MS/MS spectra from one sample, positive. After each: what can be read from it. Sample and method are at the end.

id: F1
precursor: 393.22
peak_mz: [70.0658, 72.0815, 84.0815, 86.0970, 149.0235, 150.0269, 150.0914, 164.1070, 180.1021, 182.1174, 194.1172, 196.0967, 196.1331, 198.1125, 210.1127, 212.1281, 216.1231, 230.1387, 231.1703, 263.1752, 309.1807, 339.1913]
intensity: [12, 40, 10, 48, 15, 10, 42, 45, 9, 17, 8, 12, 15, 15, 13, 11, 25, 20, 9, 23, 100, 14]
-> Small ions: 149.0235 C8H5O3+, 86.0970 C5H12N+, 84.0815 C5H10N+, 72.0815 C4H10N+, 70.0658 C4H8N+. Retention time: 37 s.

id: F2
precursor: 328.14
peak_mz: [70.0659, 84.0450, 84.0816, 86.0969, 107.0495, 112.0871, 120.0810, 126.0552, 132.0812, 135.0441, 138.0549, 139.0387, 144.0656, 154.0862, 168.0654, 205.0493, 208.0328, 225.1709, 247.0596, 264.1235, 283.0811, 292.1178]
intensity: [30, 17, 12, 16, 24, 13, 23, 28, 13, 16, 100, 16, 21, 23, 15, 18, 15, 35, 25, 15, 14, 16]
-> Small ions: 144.0656 C6H10NO3+, 132.0812 C9H10N+, 126.0552 C6H8NO2+, 120.0810 C8H10N+, 112.0871 C5H10N3+, 107.0495 C7H7O+, 86.0969 C5H12N+, 84.0816 C5H10N+, 84.0450 C4H6NO+, 70.0659 C4H8N+. Retention time: 37 s.

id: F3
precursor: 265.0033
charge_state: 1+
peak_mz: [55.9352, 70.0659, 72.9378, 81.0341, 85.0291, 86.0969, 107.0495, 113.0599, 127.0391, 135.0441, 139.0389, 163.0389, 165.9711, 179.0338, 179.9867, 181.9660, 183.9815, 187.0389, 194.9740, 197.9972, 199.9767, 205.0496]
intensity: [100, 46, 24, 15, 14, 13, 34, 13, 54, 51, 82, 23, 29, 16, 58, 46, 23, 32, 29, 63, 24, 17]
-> Small ions: 127.0391 C6H7O3+, 113.0599 C6H9O2+, 107.0495 C7H7O+, 85.0291 C4H5O2+, 81.0341 C5H5O+. Retention time: 37 s.

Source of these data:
Organism: Penicillium sp.
Acquired on: Q-Exactive Plus
Preparation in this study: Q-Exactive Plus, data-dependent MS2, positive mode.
This injection: method: Q-Exactive Plus, ddMS2, positive mode; medium: potato dextrose broth, SPE-depleted
Title: Penicillium sp SPE DepletedMedia
Accession: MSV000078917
